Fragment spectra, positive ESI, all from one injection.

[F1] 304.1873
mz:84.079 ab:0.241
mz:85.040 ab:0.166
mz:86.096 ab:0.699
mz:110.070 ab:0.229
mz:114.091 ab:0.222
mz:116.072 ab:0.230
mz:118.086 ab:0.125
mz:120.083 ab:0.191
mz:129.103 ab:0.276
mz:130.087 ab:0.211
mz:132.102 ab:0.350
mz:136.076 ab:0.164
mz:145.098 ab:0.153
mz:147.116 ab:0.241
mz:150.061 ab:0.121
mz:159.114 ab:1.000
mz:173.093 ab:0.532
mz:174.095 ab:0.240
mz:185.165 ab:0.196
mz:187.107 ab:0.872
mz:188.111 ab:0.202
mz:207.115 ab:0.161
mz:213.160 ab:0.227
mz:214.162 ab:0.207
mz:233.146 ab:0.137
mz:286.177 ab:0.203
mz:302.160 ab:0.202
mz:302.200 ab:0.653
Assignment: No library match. Candidate ion formulas, none certain: C13H26N3O5+, score 0.41. Neutral losses: H2O to 286.177. By mass alone: 118.086 C5H12NO2+, 116.072 C5H10NO2+, 86.096 C5H12N+, 85.040 C3H5N2O+. Retention 1.9 min.

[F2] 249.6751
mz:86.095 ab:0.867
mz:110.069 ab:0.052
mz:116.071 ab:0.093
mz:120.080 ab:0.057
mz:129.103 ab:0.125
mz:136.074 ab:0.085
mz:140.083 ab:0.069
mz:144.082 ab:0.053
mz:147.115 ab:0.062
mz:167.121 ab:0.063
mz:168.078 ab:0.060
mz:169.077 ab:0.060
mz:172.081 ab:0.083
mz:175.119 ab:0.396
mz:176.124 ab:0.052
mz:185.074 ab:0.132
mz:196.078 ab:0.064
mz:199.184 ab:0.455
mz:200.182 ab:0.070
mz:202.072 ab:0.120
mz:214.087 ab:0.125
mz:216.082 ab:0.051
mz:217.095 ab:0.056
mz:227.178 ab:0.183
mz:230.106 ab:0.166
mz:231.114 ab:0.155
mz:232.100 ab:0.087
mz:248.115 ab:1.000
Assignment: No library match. No confident formula. Retention 1.9 min.

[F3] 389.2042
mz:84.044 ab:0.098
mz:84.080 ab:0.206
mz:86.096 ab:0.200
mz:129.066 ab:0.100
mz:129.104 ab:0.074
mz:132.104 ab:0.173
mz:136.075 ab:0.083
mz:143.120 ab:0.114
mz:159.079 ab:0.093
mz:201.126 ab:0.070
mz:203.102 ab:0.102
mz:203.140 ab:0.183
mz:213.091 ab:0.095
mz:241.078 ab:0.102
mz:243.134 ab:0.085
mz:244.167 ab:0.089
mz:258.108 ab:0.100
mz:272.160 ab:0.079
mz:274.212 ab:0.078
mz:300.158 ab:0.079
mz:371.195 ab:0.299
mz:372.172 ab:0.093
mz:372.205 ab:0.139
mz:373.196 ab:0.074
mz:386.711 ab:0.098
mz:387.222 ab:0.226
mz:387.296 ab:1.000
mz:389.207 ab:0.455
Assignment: Ion C16H29N4O7+, likely [M+H]+ of C16H28N4O7; structure open. Retention 1.9 min.

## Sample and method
Organism or sample type: Mus musculus
MS platform: maXis
Preparation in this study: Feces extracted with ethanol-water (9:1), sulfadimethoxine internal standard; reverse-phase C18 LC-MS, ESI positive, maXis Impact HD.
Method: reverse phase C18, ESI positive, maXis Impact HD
Antibiotics: none
Extract: ethanol-water (9:1)
Strain: C57Bl/6
Material: feces
Treatment: high-fat diet
Genotype: Cd8a knockout
Time: 6 months
Health: NASH, obesity, CD8KO
Dataset: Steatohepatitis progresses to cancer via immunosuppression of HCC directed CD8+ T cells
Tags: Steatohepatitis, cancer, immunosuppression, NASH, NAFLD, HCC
